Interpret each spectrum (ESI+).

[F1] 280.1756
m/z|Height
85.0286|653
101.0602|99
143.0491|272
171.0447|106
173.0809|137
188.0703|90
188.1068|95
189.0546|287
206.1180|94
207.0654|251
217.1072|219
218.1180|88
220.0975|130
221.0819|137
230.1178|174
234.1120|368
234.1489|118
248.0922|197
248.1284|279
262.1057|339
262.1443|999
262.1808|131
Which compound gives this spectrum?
Ion formula C12H26NO6+; adduct and structure open. A better scan would help confirm this. Elutes at 227 s.

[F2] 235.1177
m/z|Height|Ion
83.0493|120|C5H7O+
86.0966|38|
89.0598|63|C4H9O2+
101.0598|358|C5H9O2+
107.0703|41|C4H11O3+
111.0442|547|C6H7O2+
129.0547|289|C6H9O3+
143.0340|92|
147.0653|76|C6H11O4+ (loss of C4H8O2)
155.0704|591|C8H11O3+ (loss of C2H8O3)
173.0810|999|C8H13O4+ (loss of C2H6O2)
199.0968|78|C10H15O4+ (loss of 2 H2O)
217.1073|565|C10H17O5+ (loss of H2O)
Which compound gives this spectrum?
Tentatively 6-[2-(2-hydroxyethoxy)ethoxy]-6-oxohexanoic acid, O=C(O)CCCCC(=O)OCCOCCO (C10H18O6, [M+H]+). Likely class: Hydroxy acids and derivatives. Confidence 0.53. Elutes at 228 s.
Candidates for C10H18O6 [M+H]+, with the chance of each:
  6-[2-(2-hydroxyethoxy)ethoxy]-6-oxohexanoic acid, O=C(O)CCCCC(=O)OCCOCCO 53%
  bis(2-hydroxyethyl) hexanedioate, O=C(CCCCC(=O)OCCO)OCCO 18%
  other 29%

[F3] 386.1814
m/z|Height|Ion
157.1011|223|C12H13+
217.0866|219|
259.0975|346|C15H15O4+
259.1320|277|
261.1129|258|C15H17O4+
269.1171|255|C17H17O3+
273.1130|223|C16H17O4+
277.1077|329|C15H17O5+
287.0918|289|C16H15O5+ (loss of C2H13NO3)
287.1279|529|C17H19O4+ (loss of CH9NO4)
291.1234|260|C16H19O5+ (loss of C2H9NO3)
305.1023|714|C16H17O6+ (loss of C2H11NO2)
305.1387|672|C17H21O5+ (loss of CH7NO3)
315.1233|430|C18H19O5+ (loss of H9NO3)
323.1134|573|C16H19O7+ (loss of C2H9NO)
323.1499|258|C17H23O6+ (loss of CH5NO2)
333.0968|528|
333.1335|866|C18H21O6+ (loss of 2 H2O + NH3)
351.1075|999|
351.1447|879|C18H23O7+ (loss of H2O + NH3)
369.1147|618|
369.1601|424|
Annotation?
C18H28NO8+; most likely C18H24O8 as [M+NH4]+. No structure assigned. Confidence 0.98. Elutes at 236 s.

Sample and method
Source given for the study: environmental samples
MS platform: Q Exactive
Sample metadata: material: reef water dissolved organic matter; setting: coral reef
Title: Moorea2021 Diel PearlJam Recharge
